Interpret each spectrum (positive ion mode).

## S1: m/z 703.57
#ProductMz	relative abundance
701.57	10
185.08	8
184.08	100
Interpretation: Ion formula probably C39H78N2O6P+. The selected precursor is its M+2 isotope peak. Observed at 422 s. Energy setting: 20.

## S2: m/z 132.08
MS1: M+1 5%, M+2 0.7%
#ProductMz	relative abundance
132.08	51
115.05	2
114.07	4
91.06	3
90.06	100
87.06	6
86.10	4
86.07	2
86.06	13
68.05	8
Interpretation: Ion formula probably C9H10N+. This spectrum alone may not be enough to confirm it. Observed at 578 s. Energy setting: 20.

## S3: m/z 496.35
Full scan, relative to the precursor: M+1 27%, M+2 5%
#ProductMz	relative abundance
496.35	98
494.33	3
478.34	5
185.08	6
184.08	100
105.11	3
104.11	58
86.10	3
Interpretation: Ion formula probably C24H50NO9+. This spectrum alone may not be enough to confirm it. Observed at 334 s. Energy setting: 20.

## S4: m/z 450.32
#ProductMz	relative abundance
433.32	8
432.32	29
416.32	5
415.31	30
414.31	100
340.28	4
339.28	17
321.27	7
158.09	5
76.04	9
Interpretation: The ion is C26H44NO5+. This scan alone may not settle the call. Observed at 261 s. Energy setting: 20.

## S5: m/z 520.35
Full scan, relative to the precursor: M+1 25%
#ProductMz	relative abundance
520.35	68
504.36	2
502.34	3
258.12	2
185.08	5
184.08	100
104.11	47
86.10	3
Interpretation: Ion formula probably C26H50NO9+. This spectrum alone may not be enough to confirm it. Observed at 261 s. Energy setting: 20.

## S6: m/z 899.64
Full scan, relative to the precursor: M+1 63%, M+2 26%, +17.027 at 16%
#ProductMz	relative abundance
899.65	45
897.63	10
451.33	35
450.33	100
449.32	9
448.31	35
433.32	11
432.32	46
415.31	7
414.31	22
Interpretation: The ion is C52H87N2O10+. This scan alone may not settle the call. Observed at 302 s. Energy setting: 20.
Ranked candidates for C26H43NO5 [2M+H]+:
Glycoursodeoxycholic acid, CC(CCC(=O)NCC(=O)O)C1CCC2C3C(O)CC4CC(O)CCC4(C)C3CCC12C: 30%
glycodeoxycholic acid, CC(CCC(=O)NCC(=O)O)C1CCC2C3CCC4CC(O)CCC4(C)C3CC(O)C12C: 5%
Glycohyodeoxycholic acid, CC(CCC(=O)NCC(=O)O)C1CCC2C3CC(O)C4CC(O)CCC4(C)C3CCC12C: 5%
something else: 60%

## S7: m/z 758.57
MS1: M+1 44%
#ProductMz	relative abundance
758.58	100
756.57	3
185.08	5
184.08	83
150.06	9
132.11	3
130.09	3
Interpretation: Ion formula probably C42H81NO8P+. This scan alone may not settle the call. Observed at 555 s. Energy setting: 20.

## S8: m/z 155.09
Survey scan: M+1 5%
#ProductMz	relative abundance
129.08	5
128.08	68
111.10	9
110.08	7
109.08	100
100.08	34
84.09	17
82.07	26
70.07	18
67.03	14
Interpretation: Ion formula probably C9H13O2+. The selected precursor is its M+2 isotope peak. Observed at 211 s. Energy setting: 20.

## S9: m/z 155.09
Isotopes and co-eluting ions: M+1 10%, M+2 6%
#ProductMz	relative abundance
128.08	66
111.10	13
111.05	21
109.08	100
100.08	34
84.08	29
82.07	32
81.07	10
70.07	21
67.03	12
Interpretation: Ion formula probably C9H13O2+. The selected precursor is its M+2 isotope peak. Observed at 182 s. Energy setting: 20.

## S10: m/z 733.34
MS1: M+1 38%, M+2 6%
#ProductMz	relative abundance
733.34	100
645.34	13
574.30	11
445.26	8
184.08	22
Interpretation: Likely multiply charged ion. This ion alone may not settle the call. Observed at 588 s. Energy setting: 20.

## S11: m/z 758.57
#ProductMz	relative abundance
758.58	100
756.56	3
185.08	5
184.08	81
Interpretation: The ion is C42H81NO8P+. This scan alone may not settle the call. Observed at 537 s. Energy setting: 20.

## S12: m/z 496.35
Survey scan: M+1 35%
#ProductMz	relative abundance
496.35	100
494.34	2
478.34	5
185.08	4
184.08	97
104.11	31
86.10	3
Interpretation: Ion formula probably C24H50NO9+. This spectrum alone may not be enough to confirm it. Observed at 261 s. Energy setting: 20.

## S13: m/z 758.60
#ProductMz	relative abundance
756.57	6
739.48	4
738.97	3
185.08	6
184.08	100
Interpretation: Ion formula probably C43H85NO7P+. This scan alone may not settle the call. Observed at 415 s. Energy setting: 20.

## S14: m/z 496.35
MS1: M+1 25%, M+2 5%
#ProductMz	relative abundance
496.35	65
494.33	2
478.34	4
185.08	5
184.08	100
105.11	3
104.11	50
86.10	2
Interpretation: Ion formula probably C24H50NO9+. This spectrum alone may not be enough to confirm it. Observed at 337 s. Energy setting: 20.

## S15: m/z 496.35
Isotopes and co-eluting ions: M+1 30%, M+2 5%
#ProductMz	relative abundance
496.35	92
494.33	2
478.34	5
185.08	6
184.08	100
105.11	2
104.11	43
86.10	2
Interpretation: Ion formula probably C24H50NO9+. This spectrum alone may not be enough to confirm it. Observed at 264 s. Energy setting: 20.

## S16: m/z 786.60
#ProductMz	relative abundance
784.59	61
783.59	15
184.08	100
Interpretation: Ion formula probably C44H85NO8P+. This scan alone may not settle the call. Observed at 526 s. Energy setting: 20.

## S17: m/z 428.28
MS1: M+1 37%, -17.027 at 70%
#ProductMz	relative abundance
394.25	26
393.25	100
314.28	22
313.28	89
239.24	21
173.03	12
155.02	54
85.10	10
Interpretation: Ion formula probably C19H42NO9+. This spectrum alone may not be enough to confirm it. Observed at 352 s. Energy setting: 20.

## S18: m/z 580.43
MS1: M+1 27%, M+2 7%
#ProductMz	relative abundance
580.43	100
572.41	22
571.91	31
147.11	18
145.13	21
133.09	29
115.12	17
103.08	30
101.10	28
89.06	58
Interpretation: Likely multiply charged ion. This ion alone may not settle the call. Observed at 111 s. Energy setting: 20.

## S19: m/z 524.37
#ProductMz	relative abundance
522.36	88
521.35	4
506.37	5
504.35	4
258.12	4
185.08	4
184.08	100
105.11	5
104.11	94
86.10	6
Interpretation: The ion is C26H55NO7P+. This scan alone may not settle the call. Observed at 433 s. Energy setting: 20.

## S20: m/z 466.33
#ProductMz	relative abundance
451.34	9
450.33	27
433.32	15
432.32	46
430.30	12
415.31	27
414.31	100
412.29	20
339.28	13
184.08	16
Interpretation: Ion formula probably C27H48NO3S+. This spectrum alone may not be enough to confirm it. Observed at 280 s. Energy setting: 20.

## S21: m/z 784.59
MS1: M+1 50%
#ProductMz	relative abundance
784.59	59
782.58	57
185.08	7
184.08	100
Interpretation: Ion formula probably C44H83NO8P+. This scan alone may not settle the call. Observed at 378 s. Energy setting: 20.

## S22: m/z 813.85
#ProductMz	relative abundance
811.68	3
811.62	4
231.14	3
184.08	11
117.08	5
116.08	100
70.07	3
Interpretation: Likely multiply charged ion. This ion alone may not settle the call. Observed at 540 s. Energy setting: 20.

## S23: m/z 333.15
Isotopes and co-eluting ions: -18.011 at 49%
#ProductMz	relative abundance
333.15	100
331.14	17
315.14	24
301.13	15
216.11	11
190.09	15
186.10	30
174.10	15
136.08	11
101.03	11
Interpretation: Ion formula probably C16H21N4O4+. This spectrum alone may not be enough to confirm it. Observed at 201 s. Energy setting: 20.

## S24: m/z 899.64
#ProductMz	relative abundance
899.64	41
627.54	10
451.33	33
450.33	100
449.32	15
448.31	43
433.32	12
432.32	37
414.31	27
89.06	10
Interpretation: The ion is C52H87N2O10+. This scan alone may not settle the call. Observed at 232 s. Energy setting: 20.

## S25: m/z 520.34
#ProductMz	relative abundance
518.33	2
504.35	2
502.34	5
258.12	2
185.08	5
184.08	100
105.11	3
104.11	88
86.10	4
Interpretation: The ion is C26H51NO7P+. This scan alone may not settle the call. Observed at 386 s. Energy setting: 20.

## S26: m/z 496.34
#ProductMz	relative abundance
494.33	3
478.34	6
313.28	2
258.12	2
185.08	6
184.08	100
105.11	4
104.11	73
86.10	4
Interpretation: The ion is C24H51NO7P+. This scan alone may not settle the call. Observed at 378 s. Energy setting: 20.

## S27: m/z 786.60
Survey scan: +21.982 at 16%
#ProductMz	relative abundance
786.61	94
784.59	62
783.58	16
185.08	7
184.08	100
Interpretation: The ion is C44H85NO8P+. This scan alone may not settle the call. Observed at 467 s. Energy setting: 20.

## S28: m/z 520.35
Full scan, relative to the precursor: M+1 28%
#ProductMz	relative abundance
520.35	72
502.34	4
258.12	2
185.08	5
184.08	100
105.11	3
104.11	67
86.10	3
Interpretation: Ion formula probably C26H50NO9+. This spectrum alone may not be enough to confirm it. Observed at 337 s. Energy setting: 20.

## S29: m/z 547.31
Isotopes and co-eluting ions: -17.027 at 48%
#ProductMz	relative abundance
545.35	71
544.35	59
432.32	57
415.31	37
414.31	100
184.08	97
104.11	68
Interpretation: Ion formula probably C28H43N4O7+. This spectrum alone may not be enough to confirm it. Observed at 288 s. Energy setting: 20.

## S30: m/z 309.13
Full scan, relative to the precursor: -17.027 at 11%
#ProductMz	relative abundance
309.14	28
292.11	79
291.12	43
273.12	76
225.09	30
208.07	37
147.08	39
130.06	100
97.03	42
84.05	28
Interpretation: Ion formula probably C16H21O6+. This spectrum alone may not be enough to confirm it. Observed at 637 s. Energy setting: 20.

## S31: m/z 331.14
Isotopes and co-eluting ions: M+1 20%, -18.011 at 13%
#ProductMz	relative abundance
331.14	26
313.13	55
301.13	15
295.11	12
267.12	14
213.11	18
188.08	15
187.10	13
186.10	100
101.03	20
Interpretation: Tentatively 1-(cyanomethyl)pyrrolidine-2-carboxylic acid, N#CCN1CCCC1C(=O)O (C7H10N2O2, [2M+Na]+). Class: Carboxylic acids and derivatives. This ion alone may not settle the call. Observed at 171 s. Energy setting: 20.

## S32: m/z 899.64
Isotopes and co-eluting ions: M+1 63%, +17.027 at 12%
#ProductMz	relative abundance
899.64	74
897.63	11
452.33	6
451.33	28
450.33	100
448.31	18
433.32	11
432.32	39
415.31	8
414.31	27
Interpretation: The ion is C52H87N2O10+. This scan alone may not settle the call. Observed at 305 s. Energy setting: 20.

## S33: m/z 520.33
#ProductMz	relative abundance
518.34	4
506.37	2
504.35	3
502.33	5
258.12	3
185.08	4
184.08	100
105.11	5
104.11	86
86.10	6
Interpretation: Ion formula probably C26H49NO7P+. The selected precursor is its M+2 isotope peak. Observed at 442 s. Energy setting: 20.

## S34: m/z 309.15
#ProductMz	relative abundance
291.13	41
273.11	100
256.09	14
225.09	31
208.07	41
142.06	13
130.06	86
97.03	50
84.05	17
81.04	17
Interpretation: Ion formula probably C12H25N2O5S+. This spectrum alone may not be enough to confirm it. Observed at 677 s. Energy setting: 20.

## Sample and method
Source: Homo sapiens
Instrument: Bruker Impact II QqTOF
Study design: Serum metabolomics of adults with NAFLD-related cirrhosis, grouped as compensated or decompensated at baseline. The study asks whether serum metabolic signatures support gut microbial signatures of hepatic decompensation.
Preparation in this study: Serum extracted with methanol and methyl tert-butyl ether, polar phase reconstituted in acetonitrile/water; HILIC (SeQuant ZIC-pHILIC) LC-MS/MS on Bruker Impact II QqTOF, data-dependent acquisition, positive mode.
Clinical group: compensated NAFLD-related cirrhosis
Material: serum
Method: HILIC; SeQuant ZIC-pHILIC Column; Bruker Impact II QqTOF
Project: Cirrhosis-related metabolomics study
Accession: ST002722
